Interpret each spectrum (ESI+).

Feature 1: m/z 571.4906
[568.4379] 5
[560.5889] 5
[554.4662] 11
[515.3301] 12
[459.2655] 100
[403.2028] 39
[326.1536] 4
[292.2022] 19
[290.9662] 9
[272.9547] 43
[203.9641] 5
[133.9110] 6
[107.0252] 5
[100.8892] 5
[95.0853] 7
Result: Mass differences fit NH3 to 554.4662. Low-mass fragments fit 95.0853 C7H11+. Retention 45.5 min.

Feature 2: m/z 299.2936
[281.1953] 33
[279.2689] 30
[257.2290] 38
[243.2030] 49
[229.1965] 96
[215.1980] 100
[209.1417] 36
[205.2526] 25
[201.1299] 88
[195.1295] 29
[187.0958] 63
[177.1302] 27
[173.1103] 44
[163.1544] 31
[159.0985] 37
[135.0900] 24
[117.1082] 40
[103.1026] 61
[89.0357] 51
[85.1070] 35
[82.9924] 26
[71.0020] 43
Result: Composition C19H39O2+; not identified further. This scan alone may not settle the call. Some main peaks are unassigned, so the spectrum may be mixed. Retention 45.5 min.

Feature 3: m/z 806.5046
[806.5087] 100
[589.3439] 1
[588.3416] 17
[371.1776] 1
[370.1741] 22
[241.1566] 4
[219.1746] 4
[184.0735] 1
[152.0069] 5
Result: Tentatively CC(C)Cc1cc(Cn2c(=O)n(Cc3cc(CC(C)C)c(O)c(C(C)(C)C)c3)c(=O)n(Cc3cc(CC(C)C)c(O)c(C(C)(C)C)c3)c2=O)cc(C(C)(C)C)c1O or a related isomer (C48H69N3O6, [M+Na]+). Retention 45.5 min.
Possible structures for C48H69N3O6 [M+Na]+ (probability): Irganox 3114, CC(C)(C)c1cc(Cn2c(=O)n(Cc3cc(C(C)(C)C)c(O)c(C(C)(C)C)c3)c(=O)n(Cc3cc(C(C)(C)C)c(O)c(C(C)(C)C)c3)c2=O)cc(C(C)(C)C)c1O: 0.30; CC(C)Cc1cc(Cn2c(=O)n(Cc3cc(CC(C)C)c(O)c(C(C)(C)C)c3)c(=O)n(Cc3cc(CC(C)C)c(O)c(C(C)(C)C)c3)c2=O)cc(C(C)(C)C)c1O: 0.03; not listed: 0.67

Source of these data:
Organism: Homo sapiens
MS platform: LTQ Orbitrap Velos
This injection: time: 18 hours; material: Calu-3 2B4 cells; method: lipidomics, positive mode; treatment: MERS-CoV delta35 mutant infection
Dataset: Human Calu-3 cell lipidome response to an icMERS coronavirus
